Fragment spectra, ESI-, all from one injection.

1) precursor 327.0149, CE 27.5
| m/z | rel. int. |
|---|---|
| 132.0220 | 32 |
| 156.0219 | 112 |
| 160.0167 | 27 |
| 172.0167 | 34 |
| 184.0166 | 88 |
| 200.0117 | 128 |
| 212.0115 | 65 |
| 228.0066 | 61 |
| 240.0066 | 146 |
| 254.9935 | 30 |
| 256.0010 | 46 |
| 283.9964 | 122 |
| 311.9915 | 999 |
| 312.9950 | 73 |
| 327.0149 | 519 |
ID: [M-H]- of C16H8O8; a weak lead is COc1c(O)cc2c(=O)oc3c4c(cc5c(=O)oc1c2c35)OCO4 or something close to it. Confidence 0.51.
Possible structures for C16H8O8 [M-H]- (probability): COc1c(O)cc2c(=O)oc3c4c(cc5c(=O)oc1c2c35)OCO4, p=0.24 | COc1cc2c(=O)oc3c4c(cc5c(=O)oc(c1O)c2c35)OCO4, p=0.11 | COc1c(O)cc2c(=O)oc3cc4c(c5c(=O)oc1c2c35)OCO4, p=0.08 | something else, p=0.57

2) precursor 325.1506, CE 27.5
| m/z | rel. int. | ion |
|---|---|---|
| 59.0139 | 999 | C2H3O2- |
| 71.0139 | 86 | C3H3O2- |
| 93.0346 | 205 | C6H5O- |
| 99.0089 | 216 | C4H3O3- |
| 109.0297 | 134 | C6H5O2- |
| 111.0452 | 96 | C6H7O2- |
| 119.0504 | 215 | C8H7O- |
| 125.0246 | 735 | C6H5O3- |
| 137.0246 | 255 | C7H5O3- |
| 163.0403 | 138 | C9H7O3- |
| 168.0064 | 132 | C7H4O5-• |
| 169.0144 | 897 | C7H5O5- |
| 175.0404 | 71 | C10H7O3- |
| 191.0350 | 183 |  |
| 193.0508 | 147 | C10H9O4- |
| 219.0303 | 78 |  |
| 237.0405 | 387 |  |
| 265.1288 | 98 | C11H21O7- (C2H4O2 lost) |
ID: Best ion formula, uncertain: C13H25O9-. Confidence 0.68.

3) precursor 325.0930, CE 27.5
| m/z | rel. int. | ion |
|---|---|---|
| 59.0139 | 58 | C2H3O2- |
| 71.0139 | 22 |  |
| 89.0245 | 20 |  |
| 117.0348 | 211 | C8H5O- |
| 119.0504 | 165 | C8H7O- |
| 145.0297 | 999 | C9H5O2- |
| 146.0331 | 58 |  |
| 163.0402 | 158 | C9H7O3- |
| 187.0403 | 37 |  |
| 325.0930 | 45 | C15H17O8- precursor |
ID: [M-H]- of C15H18O8; a weak lead is O=C(C=Cc1ccc(O)cc1)OC1C(O)OC(CO)C(O)C1O or something close to it. Likely class: Cinnamic acids and derivatives. Confidence 0.52.
Possible structures for C15H18O8 [M-H]- (probability): O=C(C=Cc1ccc(O)cc1)OC1C(O)OC(CO)C(O)C1O, p=0.22 | O=C(C=Cc1ccc(O)cc1)OC1C(CO)OC(O)C(O)C1O, p=0.03 | something else, p=0.75

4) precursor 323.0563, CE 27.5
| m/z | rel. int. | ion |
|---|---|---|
| 59.0139 | 89 | C2H3O2- |
| 93.0346 | 59 | C6H5O- |
| 119.0506 | 43 |  |
| 121.0299 | 52 | C7H5O2- |
| 130.0875 | 288 |  |
| 131.0910 | 101 |  |
| 193.0659 | 35 | C14H9O- |
| 221.0611 | 105 | C15H9O2- |
| 222.0678 | 49 |  |
| 223.0760 | 34 | C15H11O2- (C3O4 lost) |
| 249.0559 | 80 | C16H9O3- (C2H2O3 lost) |
| 250.0635 | 128 | C16H10O3-• |
| 251.0716 | 287 | C16H11O3- (C2O3 lost) |
| 279.0663 | 169 | C17H11O4- (CO2 lost) |
| 294.0528 | 44 |  |
| 295.0612 | 112 | C17H11O5- (CO lost) |
| 299.9908 | 123 |  |
| 323.0562 | 999 | C18H11O6- precursor |
ID: The ion is C18H11O6-. Confidence 0.99.

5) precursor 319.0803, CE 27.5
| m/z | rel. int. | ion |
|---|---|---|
| 57.0850 | 134 |  |
| 59.0138 | 197 | C2H3O2- |
| 78.9593 | 632 | O3P- |
| 96.9697 | 999 | H2O4P- |
| 181.0917 | 109 |  |
| 193.8656 | 140 |  |
| 227.0030 | 131 |  |
| 283.1036 | 543 |  |
| 310.8842 | 136 |  |
| 319.0813 | 910 | C9H20O10P- precursor |
ID: Best ion formula, uncertain: C9H20O10P-. Confidence 0.74.

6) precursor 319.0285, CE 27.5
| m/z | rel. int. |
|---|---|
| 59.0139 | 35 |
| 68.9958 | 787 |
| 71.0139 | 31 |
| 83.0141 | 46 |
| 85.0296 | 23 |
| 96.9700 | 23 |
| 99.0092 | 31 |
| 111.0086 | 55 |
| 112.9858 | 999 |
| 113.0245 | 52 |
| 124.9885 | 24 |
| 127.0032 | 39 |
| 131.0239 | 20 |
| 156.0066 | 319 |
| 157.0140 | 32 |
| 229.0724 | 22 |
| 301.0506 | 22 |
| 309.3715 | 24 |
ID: Fragments with one fitting formula: 113.0245 C5H5O3-, 111.0086 C5H3O3-. Formula: undetermined. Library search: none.

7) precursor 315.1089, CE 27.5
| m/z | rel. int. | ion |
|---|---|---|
| 123.0092 | 46 |  |
| 123.0454 | 728 | C7H7O2- |
| 124.0486 | 21 |  |
| 125.0245 | 51 | C6H5O3- |
| 151.0042 | 25 |  |
| 153.0208 | 43 |  |
| 153.0559 | 999 | C8H9O3- |
| 154.0593 | 45 |  |
| 166.9989 | 20 |  |
| 169.0145 | 72 | C7H5O5- |
| 300.9980 | 28 |  |
| 315.1090 | 20 | C14H19O8- precursor |
ID: [M-H]- of C14H20O8; a weak lead is Cimidahurinine, OCCc1ccc(O)c(OC2OC(CO)C(O)C(O)C2O)c1 or something close to it. Likely class: Organooxygen compounds. Confidence 0.50.
Possible structures for C14H20O8 [M-H]- (probability): 2-Hydroxy-4-(2-hydroxyethyl)phenyl-beta-D-glucopyranoside, OCCc1ccc(OC2OC(CO)C(O)C(O)C2O)c(O)c1, p=0.10 | Cimidahurinine, OCCc1ccc(O)c(OC2OC(CO)C(O)C(O)C2O)c1, p=0.05 | something else, p=0.85

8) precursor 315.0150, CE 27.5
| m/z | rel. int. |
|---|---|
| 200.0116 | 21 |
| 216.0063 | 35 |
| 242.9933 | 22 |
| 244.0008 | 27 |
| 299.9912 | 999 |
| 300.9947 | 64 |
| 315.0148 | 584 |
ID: [M-H]- of C15H8O8; a weak lead is 3-O-methylellagic acid, COc1c(O)cc2c(=O)oc3c(O)c(O)cc4c(=O)oc1c2c34 or something close to it. Confidence 0.51.
Possible structures for C15H8O8 [M-H]- (probability): 3-O-methylellagic acid, COc1c(O)cc2c(=O)oc3c(O)c(O)cc4c(=O)oc1c2c34, p=0.28 | COc1cc2c(=O)oc3c(O)c(O)cc4c(=O)oc(c1O)c2c34, p=0.11 | COc1c(O)cc2oc(=O)c3cc(O)c(O)c4oc(=O)c1c2c43 (in silico), p=0.07 | something else, p=0.54

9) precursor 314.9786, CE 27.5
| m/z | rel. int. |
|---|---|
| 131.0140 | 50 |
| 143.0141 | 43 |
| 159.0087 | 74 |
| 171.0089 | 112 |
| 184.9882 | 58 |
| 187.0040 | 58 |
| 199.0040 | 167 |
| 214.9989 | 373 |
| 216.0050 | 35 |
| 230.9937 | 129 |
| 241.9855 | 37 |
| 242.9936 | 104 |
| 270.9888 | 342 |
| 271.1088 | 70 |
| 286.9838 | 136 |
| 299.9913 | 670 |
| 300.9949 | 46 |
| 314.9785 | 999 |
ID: Mass differences fit CO to 286.9838, CO2 to 270.9888. Formula: undetermined. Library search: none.

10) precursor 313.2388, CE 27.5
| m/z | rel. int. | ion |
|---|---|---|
| 185.0081 | 25 |  |
| 251.2382 | 660 | C17H31O- (CH2O3 lost) |
| 252.2418 | 59 |  |
| 269.2483 | 19 |  |
| 295.2281 | 233 | C18H31O3- (H2O lost) |
| 296.2320 | 29 |  |
| 313.2388 | 999 | C18H33O4- precursor |
ID: A weak lead: FA 18:1;O2, C18H34O4, [M-H]-. Confidence 0.52.

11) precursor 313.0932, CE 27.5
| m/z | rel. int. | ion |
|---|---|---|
| 59.0140 | 40 | C2H3O2- |
| 71.0139 | 168 | C3H3O2- |
| 73.0294 | 51 | C3H5O2- |
| 85.0297 | 73 | C4H5O2- |
| 96.9603 | 42 |  |
| 99.0090 | 28 |  |
| 101.0246 | 90 | C4H5O3- |
| 107.0504 | 999 | C7H7O- |
| 108.0538 | 29 |  |
| 113.0247 | 76 | C5H5O3- |
| 125.0248 | 55 | C6H5O3- |
| 140.0115 | 28 |  |
| 151.0403 | 88 | C8H7O3- |
| 161.0460 | 88 | C6H9O5- |
| 168.0065 | 29 |  |
| 169.0142 | 70 | C7H5O5- |
| 211.9966 | 28 |  |
| 239.9911 | 30 |  |
ID: [M-H]- of C14H18O8; a weak lead is O=C(O)Cc1ccc(OC2OC(CO)C(O)C(O)C2O)cc1 or something close to it. Likely class: Organooxygen compounds. Confidence 0.51.
Possible structures for C14H18O8 [M-H]- (probability): O=C(O)Cc1ccc(OC2OC(CO)C(O)C(O)C2O)cc1, p=0.26 | something else, p=0.74

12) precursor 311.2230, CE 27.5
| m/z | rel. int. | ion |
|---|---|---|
| 57.0345 | 11 |  |
| 59.0139 | 57 | C2H3O2- |
| 95.0137 | 11 |  |
| 123.0089 | 12 |  |
| 151.0039 | 14 |  |
| 183.0125 | 19 |  |
| 197.0279 | 66 |  |
| 249.2226 | 490 | C17H29O- (CH2O3 lost) |
| 250.2263 | 52 |  |
| 267.2315 | 18 |  |
| 293.2126 | 230 | C18H29O3- (H2O lost) |
| 294.2152 | 17 |  |
| 311.2231 | 999 | C18H31O4- precursor |
ID: Probably FA 18:2;O2, C18H32O4, as [M-H]-. Confidence 0.77.

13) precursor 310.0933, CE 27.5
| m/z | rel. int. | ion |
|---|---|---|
| 59.0139 | 559 | C2H3O2- |
| 71.0139 | 301 | C3H3O2- |
| 89.0245 | 290 | C3H5O3- |
| 101.0246 | 178 | C4H5O3- |
| 111.0089 | 221 | C5H3O3- |
| 113.0245 | 139 | C5H5O3- |
| 125.0245 | 145 | C6H5O3- |
| 132.0456 | 148 | C8H6NO- |
| 138.0324 | 538 | C7H6O3-• |
| 146.0250 | 638 |  |
| 147.0329 | 609 | C8H5NO2-• |
| 148.0408 | 151 | C8H6NO2- |
| 160.0405 | 900 | C9H6NO2- |
| 179.0715 | 695 | C10H11O3- |
| 202.0513 | 277 | C11H8NO3- |
| 205.0507 | 381 | C11H9O4- |
| 293.0305 | 999 |  |
| 310.0934 | 936 | C14H16NO7- precursor |
ID: C14H16NO7-; most likely C14H17NO7 as [M-H]-. No structure assigned. Confidence 0.92.

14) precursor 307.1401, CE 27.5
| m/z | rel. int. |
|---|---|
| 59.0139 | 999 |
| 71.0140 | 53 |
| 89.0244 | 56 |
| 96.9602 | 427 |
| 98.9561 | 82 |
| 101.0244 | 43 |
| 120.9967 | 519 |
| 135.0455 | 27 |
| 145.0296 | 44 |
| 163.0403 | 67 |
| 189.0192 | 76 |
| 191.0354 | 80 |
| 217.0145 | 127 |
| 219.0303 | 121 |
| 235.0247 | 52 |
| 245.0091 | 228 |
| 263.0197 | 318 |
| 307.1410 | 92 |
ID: Best ion formula, uncertain: C13H23O8-. Much of the strong signal is not assigned to this ion.

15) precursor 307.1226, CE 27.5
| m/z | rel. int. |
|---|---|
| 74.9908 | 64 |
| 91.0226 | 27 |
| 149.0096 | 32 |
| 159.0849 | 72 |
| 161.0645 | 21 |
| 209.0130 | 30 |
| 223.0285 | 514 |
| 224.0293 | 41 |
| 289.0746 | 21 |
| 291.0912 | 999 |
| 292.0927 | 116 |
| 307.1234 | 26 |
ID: Candidate ion formulas, none certain: C13H23O6S- (81% of fragment height). If right, neutral C13H24O6S, [M-H]-. If C13H23O6S-: fragments: 291.0912 C12H19O6S-, 223.0285 C7H11O6S-, 159.0849 C8H15OS-, 74.9908 C2H3OS-. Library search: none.

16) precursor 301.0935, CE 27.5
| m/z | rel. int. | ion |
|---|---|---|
| 71.0138 | 58 | C3H3O2- |
| 95.0140 | 70 | C5H3O2- |
| 123.0090 | 999 |  |
| 124.0173 | 117 | C6H4O3-• |
| 125.0246 | 290 | C6H5O3- |
| 138.0324 | 632 | C7H6O3-• |
| 139.0404 | 180 | C7H7O3- |
| 145.0296 | 43 | C9H5O2- |
| 149.9961 | 66 |  |
| 151.0038 | 50 |  |
| 168.0065 | 232 | C7H4O5-• |
| 169.0144 | 261 | C7H5O5- |
| 173.0245 | 43 |  |
| 181.0508 | 50 | C9H9O4- |
| 185.0246 | 47 |  |
| 201.0196 | 39 |  |
| 229.0139 | 61 |  |
| 283.9964 | 58 |  |
ID: [M-H]- of C13H18O8; a weak lead is Tachioside, COc1cc(OC2OC(CO)C(O)C(O)C2O)ccc1O or something close to it. Likely class: Organooxygen compounds. Confidence 0.50.
Possible structures for C13H18O8 [M-H]- (probability): Tachioside, COc1cc(OC2OC(CO)C(O)C(O)C2O)ccc1O, p=0.18 | Methoxybenzenediol + O-Hex, COc1cc(O)ccc1OC1OC(CO)C(O)C(O)C1O, p=0.05 | something else, p=0.77

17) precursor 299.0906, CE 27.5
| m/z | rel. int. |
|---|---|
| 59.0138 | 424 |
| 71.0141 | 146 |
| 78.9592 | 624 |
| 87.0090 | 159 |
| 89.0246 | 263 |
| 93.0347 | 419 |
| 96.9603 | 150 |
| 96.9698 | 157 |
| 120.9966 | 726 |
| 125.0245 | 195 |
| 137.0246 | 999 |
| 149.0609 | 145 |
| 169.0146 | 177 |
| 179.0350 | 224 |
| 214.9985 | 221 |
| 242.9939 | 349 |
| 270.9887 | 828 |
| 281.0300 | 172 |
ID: Fragments with one fitting formula: 125.0245 C6H5O3-, 93.0347 C6H5O-, 89.0246 C3H5O3-, 87.0090 C3H3O3-, 71.0141 C3H3O2-, 59.0138 C2H3O2-. Formula: undetermined. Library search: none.

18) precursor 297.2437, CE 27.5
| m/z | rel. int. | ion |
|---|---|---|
| 59.0139 | 37 | C2H3O2- |
| 70.9670 | 5 |  |
| 71.0138 | 7 | C3H3O2- |
| 101.0244 | 6 | C4H5O3- |
| 127.1127 | 5 |  |
| 139.1131 | 5 |  |
| 141.1287 | 15 | C9H17O- |
| 155.1079 | 136 | C9H15O2- |
| 156.1113 | 5 |  |
| 171.1023 | 11 | C9H15O3- |
| 183.0123 | 47 |  |
| 184.0193 | 6 |  |
| 237.0977 | 7 |  |
| 279.2329 | 138 | C18H31O2- (H2O lost) |
| 280.2372 | 11 |  |
| 282.0537 | 8 |  |
| 295.2276 | 11 |  |
| 297.2435 | 999 | C18H33O3- precursor |
ID: [M-H]- of C18H34O3; best candidate, uncertain: FA 18:1+1O, CCCCCCCCC1OC1CCCCCCCC(=O)O. Likely class: Fatty Acyls. Confidence 0.64.
Possible structures for C18H34O3 [M-H]- (probability): FA 18:1+1O, CCCCCCCCC1OC1CCCCCCCC(=O)O, p=0.64 | 8-(4-heptyloxetan-2-yl)octanoic acid, CCCCCCCC1CC(CCCCCCCC(=O)O)O1, p=0.08 | something else, p=0.28

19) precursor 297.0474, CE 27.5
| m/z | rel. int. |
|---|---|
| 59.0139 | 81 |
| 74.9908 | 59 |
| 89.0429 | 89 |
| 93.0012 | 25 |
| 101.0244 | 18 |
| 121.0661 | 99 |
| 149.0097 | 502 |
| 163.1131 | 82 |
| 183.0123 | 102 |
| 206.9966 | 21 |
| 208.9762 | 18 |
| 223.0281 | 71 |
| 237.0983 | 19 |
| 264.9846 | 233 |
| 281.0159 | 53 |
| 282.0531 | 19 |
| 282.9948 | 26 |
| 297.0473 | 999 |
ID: Fragments with one fitting formula: 59.0139 C2H3O2-. Formula: undetermined. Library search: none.

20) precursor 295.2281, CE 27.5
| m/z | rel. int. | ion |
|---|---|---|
| 57.0344 | 8 |  |
| 59.0138 | 39 | C2H3O2- |
| 91.0191 | 8 |  |
| 125.0976 | 14 |  |
| 135.0091 | 16 |  |
| 139.1138 | 8 |  |
| 141.1287 | 9 |  |
| 155.1078 | 27 | C9H15O2- |
| 171.1029 | 243 | C9H15O3- |
| 183.1027 | 129 | C10H15O3- |
| 195.1392 | 39 | C12H19O2- |
| 206.9933 | 9 |  |
| 277.2175 | 356 | C18H29O2- (H2O lost) |
| 278.2209 | 36 |  |
| 295.2281 | 999 | C18H31O3- precursor |
ID: Probably FA 18:2;O, C18H32O3, as [M-H]-. Confidence 0.77.

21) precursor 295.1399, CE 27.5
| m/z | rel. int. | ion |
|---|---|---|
| 59.0139 | 999 | C2H3O2- |
| 71.0139 | 56 | C3H3O2- |
| 85.0298 | 31 |  |
| 89.0246 | 29 |  |
| 99.0089 | 36 |  |
| 101.0245 | 49 | C4H5O3- |
| 110.0249 | 49 |  |
| 113.0245 | 38 |  |
| 125.0247 | 35 |  |
| 135.0455 | 31 |  |
| 163.0408 | 47 | C9H7O3- |
| 165.0194 | 42 |  |
| 169.0149 | 35 |  |
| 177.0199 | 44 |  |
| 207.0303 | 61 |  |
| 221.0089 | 71 |  |
| 236.0333 | 34 |  |
| 251.0559 | 65 |  |
ID: C12H23O8-; most likely C10H20O6 as [M+CH3COO]-. No structure assigned. Confidence 0.78.

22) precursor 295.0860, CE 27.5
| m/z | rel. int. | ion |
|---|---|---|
| 59.0139 | 254 | C2H3O2- |
| 71.0139 | 108 | C3H3O2- |
| 72.9932 | 101 | C2HO3- |
| 73.0118 | 168 | C3H5S- |
| 74.9910 | 971 | C2H3OS- |
| 87.0088 | 76 | C3H3O3- |
| 89.0245 | 86 | C3H5O3- |
| 101.0244 | 87 | C4H5O3- |
| 114.9862 | 91 | C4H3O2S- |
| 115.0402 | 175 | C5H7O3- |
| 135.0454 | 93 | C8H7O2- |
| 135.9837 | 71 |  |
| 136.9915 | 999 | C3H5O4S- |
| 151.0068 | 61 | C4H7O4S- |
| 163.0400 | 90 | C9H7O3- |
| 207.0300 | 177 |  |
| 207.0692 | 67 | C8H15O4S- (C3H4O3 lost) |
| 251.0196 | 50 |  |
ID: Best ion formula, uncertain: C11H19O7S-. Confidence 0.57.
Possible structures for C11H20O7S [M-H]- (probability): CCC(SCC1OC(OC)C(O)C(O)C1O)C(=O)O, p=0.19 | CC(C)C(SCC1(O)OCC(O)C(O)C1O)C(=O)O, p=0.09 | something else, p=0.72

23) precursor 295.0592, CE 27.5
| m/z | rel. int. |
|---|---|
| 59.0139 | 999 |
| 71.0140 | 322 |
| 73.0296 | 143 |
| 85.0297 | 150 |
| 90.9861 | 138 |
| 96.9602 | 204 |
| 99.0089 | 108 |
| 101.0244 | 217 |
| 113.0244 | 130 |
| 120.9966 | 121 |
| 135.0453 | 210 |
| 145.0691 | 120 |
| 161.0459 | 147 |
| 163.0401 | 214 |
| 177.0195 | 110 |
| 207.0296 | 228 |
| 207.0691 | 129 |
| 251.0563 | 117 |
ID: Candidate ion formulas, none certain: C10H16O8P- (74% of fragment height). If right, neutral C10H17O8P, [M-H]-. If C10H16O8P-: fragment formulas: 207.0296 C10H7O5-, 177.0195 C9H5O4-, 163.0401 C9H7O3-, 161.0459 C6H9O5-, 135.0453 C8H7O2-, 113.0244 C5H5O3-, 101.0244 C4H5O3-, 99.0089 C4H3O3-, 85.0297 C4H5O2-, 73.0296 C3H5O2-, 71.0140 C3H3O2-, 59.0139 C2H3O2-. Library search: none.

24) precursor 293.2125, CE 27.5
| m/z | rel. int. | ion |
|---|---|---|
| 57.0344 | 15 | C3H5O- |
| 59.0137 | 15 | C2H3O2- |
| 65.0032 | 16 | C4HO- |
| 71.0138 | 13 | C3H3O2- |
| 96.9601 | 17 |  |
| 97.0658 | 11 | C6H9O- |
| 125.0974 | 48 | C8H13O- |
| 141.1286 | 18 | C9H17O- |
| 149.0970 | 15 | C10H13O- |
| 176.9830 | 16 |  |
| 185.1184 | 93 | C10H17O3- |
| 192.1161 | 15 | C12H16O2-• |
| 197.1186 | 30 | C11H17O3- (C7H12 lost) |
| 220.1470 | 55 | C14H20O2-• |
| 221.1546 | 94 | C14H21O2- (C4H8O lost) |
| 236.1057 | 79 |  |
| 264.9626 | 14 |  |
| 293.2124 | 999 | C18H29O3- precursor |
ID: Probably FA 18:3;O, C18H30O3, as [M-H]-. Confidence 0.72.

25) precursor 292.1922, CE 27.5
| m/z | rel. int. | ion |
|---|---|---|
| 156.1396 | 999 | C9H18NO- |
| 157.1434 | 39 |  |
| 200.1292 | 46 | C10H18NO3- (C7H8 lost) |
| 220.1472 | 48 |  |
| 221.1549 | 99 | C14H21O2- (C3H5NO lost) |
| 236.1057 | 66 |  |
| 248.0284 | 97 |  |
ID: Likely Nonivamide, CCCCCCCCC(=O)NCc1ccc(O)c(OC)c1 (C17H27NO3, [M-H]-). Likely class: Phenols. Confidence 0.74.
Possible structures for C17H27NO3 [M-H]- (probability): Nonivamide, CCCCCCCCC(=O)NCc1ccc(O)c(OC)c1, p=0.74 | Nordihydrocapsaicin, COc1cc(CNC(=O)CCCCCC(C)C)ccc1O, p=0.16 | something else, p=0.10

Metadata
Source given for the study: Punica granatum
Mass spectrometer: Q Exactive
Project: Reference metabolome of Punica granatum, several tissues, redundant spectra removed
